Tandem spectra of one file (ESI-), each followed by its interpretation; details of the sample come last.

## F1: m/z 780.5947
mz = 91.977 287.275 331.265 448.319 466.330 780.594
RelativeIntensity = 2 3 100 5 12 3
ann = - - [C22H35O2-] [C23H47NO5P-] [C23H49NO6P-] [C45H83NO7P- precursor]
-> Probably PE O-40:4, C45H84NO7P, as [M-H]-. Eluted at 14.5 min. Energy setting: 27.5.

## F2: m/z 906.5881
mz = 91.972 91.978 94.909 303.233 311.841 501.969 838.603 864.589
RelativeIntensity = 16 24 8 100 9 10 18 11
ann = - - - - - - - [C47H86NaO10P-•]
-> Tentative composition C48H86NNaO11P-. Another ion of the same compound would help confirm this. Eluted at 14.3 min. Energy setting: 27.5.

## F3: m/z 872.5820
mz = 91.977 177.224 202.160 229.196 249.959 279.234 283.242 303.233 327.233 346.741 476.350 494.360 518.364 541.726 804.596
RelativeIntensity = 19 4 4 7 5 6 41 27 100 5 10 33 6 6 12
ann = - - [C14H20N-] - - [C18H31O2-] - - - - - - - - -
-> Probably PE O-42:6, C47H84NO7P, as [M-H+HCOONa]-. Another ion of the same compound would help confirm this. Eluted at 14.6 min. Energy setting: 27.5.

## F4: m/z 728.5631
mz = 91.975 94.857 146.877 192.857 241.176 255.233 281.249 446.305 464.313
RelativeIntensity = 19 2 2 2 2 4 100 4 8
ann = - - - - - [C16H31O2-] [C18H33O2-] [C23H45NO5P-] [C23H47NO6P-]
-> Tentative composition C41H79NO7P-. Class: Glycerophospholipids. Eluted at 14.5 min. Energy setting: 27.5.

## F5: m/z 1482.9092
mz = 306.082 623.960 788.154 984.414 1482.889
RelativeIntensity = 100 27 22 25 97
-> Tentative composition C73H132N3O27-. Class: Sphingolipids. This scan alone may not settle the call. Eluted at 14.5 min. Energy setting: 27.5.
Chance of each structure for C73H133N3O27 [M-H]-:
- 0.14 CCCCCCCCCCCCCC=CC(O)C(COC1OC(CO)C(OC2OC(CO)C(OC3OC(CO)C(O)C(O)C3NC(C)=O)C(OC3(C(=O)O)CC(O)C(NC(=O)CO)C(C(O)C(O)CO)O3)C2O)C(O)C1O)NC(=O)CCCCCCCCCCCCCCCCCCCCCCC
- 0.03 GM2 t18:0/24:1, CCCCCCCCC=CCCCCCCCCCCCCCC(=O)NC(COC1OC(CO)C(OC2OC(CO)C(OC3OC(CO)C(O)C(O)C3NC(C)=O)C(OC3(C(=O)O)CC(O)C(NC(C)=O)C(C(O)C(O)CO)O3)C2O)C(O)C1O)C(O)C(O)CCCCCCCCCCCCCC
- 0.83 other

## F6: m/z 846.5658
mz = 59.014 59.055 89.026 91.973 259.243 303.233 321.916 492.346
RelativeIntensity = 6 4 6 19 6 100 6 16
ann = [C2H3O2-] - [C3H5O3-] - - - - -
-> A weak lead: PE O-40:5, C45H82NO7P, [M-H+HCOONa]-. Another ion of the same compound would help confirm this. Eluted at 14.7 min. Energy setting: 27.5.

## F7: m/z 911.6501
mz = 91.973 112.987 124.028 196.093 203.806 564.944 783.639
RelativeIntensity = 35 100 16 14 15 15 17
ann = - [C4HO4-] - - - - -
-> Probably SM 41:2;O2, C46H91N2O6P, as [M+CF3COO]-. Another ion of the same compound would help confirm this. Eluted at 14.7 min. Energy setting: 27.5.

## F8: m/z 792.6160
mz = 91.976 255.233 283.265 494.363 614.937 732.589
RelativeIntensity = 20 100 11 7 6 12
ann = - [C16H31O2-] [C18H35O2-] [C25H53NO6P-] - [C41H83NO7P- loss of C2H4O2]
-> A weak lead: PC O-33:0, C41H84NO7P, [M+CH3COO]-. This scan alone may not settle the call. Eluted at 14.5 min. Energy setting: 27.5.

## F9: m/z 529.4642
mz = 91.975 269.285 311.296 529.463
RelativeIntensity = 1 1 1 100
ann = - [C18H37O-] [C20H39O2-] [C35H61O3- precursor]
-> Tentative composition C35H61O3-. Eluted at 14.5 min. Energy setting: 27.5.
Chance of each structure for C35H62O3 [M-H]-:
- 0.26 Irganox 1076, CCCCCCCCCCCCCCCCCCOC(=O)CCc1cc(C(C)(C)C)c(O)c(C(C)(C)C)c1
- 0.10 octadecyl 3-(2,6-ditert-butyl-4-hydroxyphenyl)propanoate, CCCCCCCCCCCCCCCCCCOC(=O)CCc1c(C(C)(C)C)cc(O)cc1C(C)(C)C
- 0.07 octadecyl 3-(2,3-ditert-butyl-4-hydroxyphenyl)propanoate, CCCCCCCCCCCCCCCCCCOC(=O)CCc1ccc(O)c(C(C)(C)C)c1C(C)(C)C
- 0.04 CCCCCCCCCCCC(CCCCCC)OC(=O)CCc1cc(C(C)(C)C)c(O)c(C(C)(C)C)c1
- 0.04 octadecyl 3-(2,5-ditert-butyl-4-hydroxyphenyl)propanoate, CCCCCCCCCCCCCCCCCCOC(=O)CCc1cc(C(C)(C)C)c(O)cc1C(C)(C)C
- 0.49 other

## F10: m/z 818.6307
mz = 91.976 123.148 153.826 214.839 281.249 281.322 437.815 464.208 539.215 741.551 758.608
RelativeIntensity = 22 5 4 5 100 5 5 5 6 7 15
ann = - - - - [C18H33O2-] [C20H41-] - - - [C42H78O8P- loss of C3H11NO] [C43H85NO7P- loss of C2H4O2]
-> A weak lead: PC O-36:1, C44H88NO7P, [M+HCOO]-. Eluted at 14.7 min. Energy setting: 27.5.

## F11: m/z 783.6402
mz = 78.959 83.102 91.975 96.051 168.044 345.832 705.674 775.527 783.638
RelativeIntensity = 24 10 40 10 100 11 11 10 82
ann = [O3P-] - - - [C4H11NO4P-] - - - [C45H88N2O6P- precursor]
-> Tentative composition C45H88N2O6P-. Another ion of the same compound would help confirm this. Eluted at 14.5 min. Energy setting: 27.5.

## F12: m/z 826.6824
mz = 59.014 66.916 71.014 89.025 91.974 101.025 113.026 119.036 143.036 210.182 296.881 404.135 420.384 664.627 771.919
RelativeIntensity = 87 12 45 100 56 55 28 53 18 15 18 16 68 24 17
ann = [C2H3O2-] - [C3H3O2-] [C3H5O3-] - [C4H5O3-] [C5H5O3-] [C4H7O4-] [C6H7O4-] - - - [C27H50NO2-] [C42H82NO4- loss of C6H10O5] -
-> Probably HexCer 42:1;O3, C48H93NO9, as [M-H]-. This scan alone may not settle the call. Eluted at 14.4 min. Energy setting: 27.5.

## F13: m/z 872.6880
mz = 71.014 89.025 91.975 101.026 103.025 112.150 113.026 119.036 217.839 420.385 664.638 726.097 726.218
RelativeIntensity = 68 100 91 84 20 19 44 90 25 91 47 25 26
ann = [C3H3O2-] [C3H5O3-] - [C4H5O3-] - - - [C4H7O4-] - [C27H50NO2-] - - -
-> Tentative composition C49H94NO11-. Eluted at 14.3 min. Energy setting: 27.5.

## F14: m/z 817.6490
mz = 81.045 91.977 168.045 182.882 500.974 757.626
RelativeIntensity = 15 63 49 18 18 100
ann = [C4H5N2-] - - - - [C43H86N2O6P- loss of C2H4O2]
-> Probably SM 39:1;O2, C44H89N2O6P, as [M+HCOO]-. This scan alone may not settle the call. Eluted at 14.4 min. Energy setting: 27.5.

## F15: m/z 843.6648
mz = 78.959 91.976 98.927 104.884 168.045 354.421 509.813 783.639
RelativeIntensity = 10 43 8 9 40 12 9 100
ann = [O3P-] - - - - - - [C45H88N2O6P- loss of C2H4O2]
-> Probably SM 41:2;O2, C46H91N2O6P, as [M+HCOO]-. This scan alone may not settle the call. Eluted at 14.2 min. Energy setting: 27.5.

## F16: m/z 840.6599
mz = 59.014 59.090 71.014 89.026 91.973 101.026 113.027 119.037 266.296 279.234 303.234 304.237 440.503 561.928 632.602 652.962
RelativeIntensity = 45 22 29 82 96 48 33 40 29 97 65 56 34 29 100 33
ann = [C2H3O2-] - [C3H3O2-] [C3H5O3-] - [C4H5O3-] - [C7H5NO-•] - [C18H31O2-] [C20H31O2-] - - - [C41H78NO3-] -
-> Tentative composition C48H90NO10-. Eluted at 14.3 min. Energy setting: 27.5.

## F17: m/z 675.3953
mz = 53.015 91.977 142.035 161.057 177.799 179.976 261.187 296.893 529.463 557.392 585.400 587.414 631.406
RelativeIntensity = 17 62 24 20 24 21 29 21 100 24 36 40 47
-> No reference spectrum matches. No formula scored well. Precursor loses CO2 to 631.406. Small ions: 53.015 C2HN2-. Eluted at 14.5 min. Energy setting: 27.5.

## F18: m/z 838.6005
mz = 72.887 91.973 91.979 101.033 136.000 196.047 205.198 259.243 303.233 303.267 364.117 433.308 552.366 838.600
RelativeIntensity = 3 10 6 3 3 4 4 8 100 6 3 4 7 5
ann = - - - - - - - [C19H31-] [C20H31O2-] - - [C23H46O5P-] [C27H55NO8P-] [C47H85NO9P- precursor]
-> Likely formula C46H84NO7P ([M+HCOO]-, ion C47H85NO9P-). Class: Glycerophospholipids. Eluted at 14.2 min. Energy setting: 27.5.

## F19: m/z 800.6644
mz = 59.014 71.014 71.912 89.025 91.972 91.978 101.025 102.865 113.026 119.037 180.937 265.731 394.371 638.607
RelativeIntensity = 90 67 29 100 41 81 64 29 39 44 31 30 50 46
ann = [C2H3O2-] [C3H3O2-] - [C3H5O3-] - - [C4H5O3-] - - - - - [C25H48NO2-] [C40H80NO4- loss of C6H10O5]
-> A weak lead: HexCer 40:0;O3, C46H91NO9, [M-H]-. Eluted at 14.6 min. Energy setting: 27.5.

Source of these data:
Species: Mus musculus
Instrument: Thermo Q Exactive Orbitrap
Medium: control diet
Material: blood plasma
Treatment: vehicle
This injection: sample source: Plasma; chromatography: Reversed phase; Thermo Acclaim C30 (150 x 2.1mm,3um); diet: ctrl
Dataset: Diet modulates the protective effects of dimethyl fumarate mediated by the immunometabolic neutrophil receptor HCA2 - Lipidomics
